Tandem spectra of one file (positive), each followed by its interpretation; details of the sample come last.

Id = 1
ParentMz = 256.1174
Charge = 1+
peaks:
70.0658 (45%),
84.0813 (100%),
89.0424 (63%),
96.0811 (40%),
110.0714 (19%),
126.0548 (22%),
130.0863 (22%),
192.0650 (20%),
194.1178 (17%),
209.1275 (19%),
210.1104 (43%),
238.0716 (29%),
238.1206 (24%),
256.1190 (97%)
Ion formula probably C12H18NO5+. A better scan would help confirm this. (p = 0.73). It comes off at 0.5 min.
Assigned peaks: 70.0658 C4H8N+ loss of C8H10O5; 84.0813 C5H10N+ loss of C7H8O5; 96.0811 C6H10N+ loss of C6H8O5; 126.0548 C6H8NO2+ loss of C6H10O3; 130.0863 C6H12NO2+ loss of C6H6O3; 192.0650 C10H10NO3+ loss of C2H8O2; 194.1178 C11H16NO2+ loss of CH2O3; 256.1190 precursor

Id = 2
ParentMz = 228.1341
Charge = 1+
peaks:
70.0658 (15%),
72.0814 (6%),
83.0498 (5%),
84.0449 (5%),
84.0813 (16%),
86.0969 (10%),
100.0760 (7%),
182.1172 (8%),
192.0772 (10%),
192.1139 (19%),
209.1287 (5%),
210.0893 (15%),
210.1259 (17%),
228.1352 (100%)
Ion formula probably C10H18N3O3+. Another ion of the same compound would help confirm this. (p = 0.89). It comes off at 0.5 min.
Assigned peaks: 70.0658 C4H8N+ loss of C6H10N2O3; 72.0814 C4H10N+ loss of C6H8N2O3; 83.0498 C5H7O+ loss of C5H11N3O2; 84.0449 C4H6NO+ loss of C6H12N2O2; 84.0813 C5H10N+ loss of C5H8N2O3; 86.0969 C5H12N+ loss of C5H6N2O3; 100.0760 C5H10NO+ loss of C5H8N2O2; 192.1139 C10H14N3O+ loss of 2 H2O; 228.1352 precursor

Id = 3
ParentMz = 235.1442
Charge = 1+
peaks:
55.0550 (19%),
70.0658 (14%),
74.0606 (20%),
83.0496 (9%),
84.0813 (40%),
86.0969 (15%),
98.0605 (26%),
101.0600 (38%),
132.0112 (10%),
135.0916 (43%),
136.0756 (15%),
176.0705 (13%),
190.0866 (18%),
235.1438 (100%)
Ion formula probably C13H19N2O2+. Another ion of the same compound would help confirm this. (p = 0.75). It comes off at 0.5 min.
Assigned peaks: 55.0550 C4H7+ loss of C9H12N2O2; 70.0658 C4H8N+ loss of C9H11NO2; 74.0606 C3H8NO+ loss of C10H11NO; 83.0496 C5H7O+ loss of C8H12N2O; 84.0813 C5H10N+ loss of C8H9NO2; 86.0969 C5H12N+ loss of C8H7NO2; 98.0605 C5H8NO+ loss of C8H11NO; 101.0600 C5H9O2+ loss of C8H10N2; 135.0916 C8H11N2+ loss of C5H8O2; 136.0756 C8H10NO+ loss of C5H9NO; 176.0705 C10H10NO2+ loss of C3H9N; 190.0866 C11H12NO2+ loss of C2H7N; 235.1438 precursor

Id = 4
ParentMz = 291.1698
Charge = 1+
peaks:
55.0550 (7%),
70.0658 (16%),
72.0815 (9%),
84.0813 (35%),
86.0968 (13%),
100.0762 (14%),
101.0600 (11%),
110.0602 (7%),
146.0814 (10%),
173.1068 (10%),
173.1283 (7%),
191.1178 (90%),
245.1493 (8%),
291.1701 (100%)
Ion formula probably C16H23N2O3+. (p = 0.65). It comes off at 0.5 min.
Assigned peaks: 55.0550 C4H7+; 70.0658 C4H8N+; 72.0815 C4H10N+; 84.0813 C5H10N+; 86.0968 C5H12N+; 100.0762 C5H10NO+ loss of C11H13NO2; 101.0600 C5H9O2+ loss of C11H14N2O; 110.0602 C6H8NO+ loss of C10H15NO2; 146.0814 C6H12NO3+ loss of C10H11N; 173.1068 C11H13N2+ loss of C5H10O3; 173.1283 C8H17N2O2+ loss of C8H6O; 191.1178 C11H15N2O+ loss of C5H8O2; 291.1701 precursor

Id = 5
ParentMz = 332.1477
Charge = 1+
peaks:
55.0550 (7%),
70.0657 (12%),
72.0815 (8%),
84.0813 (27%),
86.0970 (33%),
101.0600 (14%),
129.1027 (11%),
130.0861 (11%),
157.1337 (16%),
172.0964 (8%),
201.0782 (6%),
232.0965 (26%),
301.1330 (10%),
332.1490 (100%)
Ion formula probably C18H22NO5+. (p = 0.59). It comes off at 0.5 min.
Assigned peaks: 55.0550 C4H7+; 70.0657 C4H8N+; 72.0815 C4H10N+; 84.0813 C5H10N+; 86.0970 C5H12N+; 101.0600 C5H9O2+; 130.0861 C6H12NO2+; 172.0964 C8H14NO3+ loss of C10H8O2; 201.0782 C12H11NO2+•; 232.0965 C13H14NO3+ loss of C5H8O2; 332.1490 precursor

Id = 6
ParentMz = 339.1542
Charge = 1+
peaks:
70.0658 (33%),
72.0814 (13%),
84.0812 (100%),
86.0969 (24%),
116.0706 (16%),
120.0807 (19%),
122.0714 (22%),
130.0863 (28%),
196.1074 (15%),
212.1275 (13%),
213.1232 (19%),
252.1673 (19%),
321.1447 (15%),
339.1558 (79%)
Ion C16H23N2O6+, likely [M+H]+ of C16H22N2O6; structure open. A better scan would help confirm this. (p = 0.72). It comes off at 0.5 min.
Assigned peaks: 70.0658 C4H8N+; 72.0814 C4H10N+; 84.0812 C5H10N+; 86.0969 C5H12N+; 116.0706 C5H10NO2+; 120.0807 C8H10N+; 130.0863 C6H12NO2+; 212.1275 C11H18NO3+ loss of C5H5NO3; 213.1232 C10H17N2O3+ loss of C6H6O3; 321.1447 C16H21N2O5+ loss of H2O; 339.1558 precursor

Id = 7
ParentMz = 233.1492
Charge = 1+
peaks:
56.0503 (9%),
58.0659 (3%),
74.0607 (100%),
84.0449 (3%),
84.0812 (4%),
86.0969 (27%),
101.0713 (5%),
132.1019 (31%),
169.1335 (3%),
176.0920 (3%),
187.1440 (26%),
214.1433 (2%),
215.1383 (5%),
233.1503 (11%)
Ion C10H21N2O4+, likely [M+H]+ of C10H20N2O4; structure open. (p = 0.99). It comes off at 0.5 min.
Assigned peaks: 56.0503 C3H6N+ loss of C7H15NO4; 74.0607 C3H8NO+ loss of C7H13NO3; 84.0812 C5H10N+ loss of C5H11NO4; 86.0969 C5H12N+ loss of C5H9NO4; 101.0713 C4H9N2O+ loss of C6H12O3; 132.1019 C6H14NO2+ loss of C4H7NO2; 187.1440 C9H19N2O2+ loss of CH2O2; 233.1503 precursor
Ranked candidates for C10H20N2O4 [M+H]+: Threonylleucine, CC(C)CC(NC(=O)C(N)C(C)O)C(=O)O 0.30; Thr-Ile, CCC(C)C(NC(=O)C(N)C(C)O)C(=O)O 0.10; none of these 0.60

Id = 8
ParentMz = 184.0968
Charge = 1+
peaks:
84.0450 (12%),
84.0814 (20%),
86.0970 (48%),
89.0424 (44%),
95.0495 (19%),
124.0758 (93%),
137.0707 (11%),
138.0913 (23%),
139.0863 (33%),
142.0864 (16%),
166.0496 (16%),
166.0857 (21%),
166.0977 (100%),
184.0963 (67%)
Ion formula probably C9H14NO3+. (p = 0.78). It comes off at 0.5 min.
Assigned peaks: 84.0450 C4H6NO+ loss of C5H8O2; 84.0814 C5H10N+ loss of C4H4O3; 86.0970 C5H12N+ loss of C4H2O3; 95.0495 C6H7O+ loss of C3H7NO2; 124.0758 C7H10NO+ loss of C2H4O2; 138.0913 C8H12NO+ loss of CH2O2; 142.0864 C7H12NO2+ loss of C2H2O; 166.0857 C9H12NO2+ loss of H2O; 184.0963 precursor

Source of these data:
Source: Rattus norvegicus
Acquired on: Q Exactive
Sample: latitude and longitude as deposited: 42.06 N, 87.67 W; time: time point 1; extract: methanol-water methanol-water (1:1); treatment: control diet; strain: Sprague Dawley; material: feces; method: C18 reverse phase, positive mode, Q Exactive
Study: ONR Primary - Stool and Plasma
Tags: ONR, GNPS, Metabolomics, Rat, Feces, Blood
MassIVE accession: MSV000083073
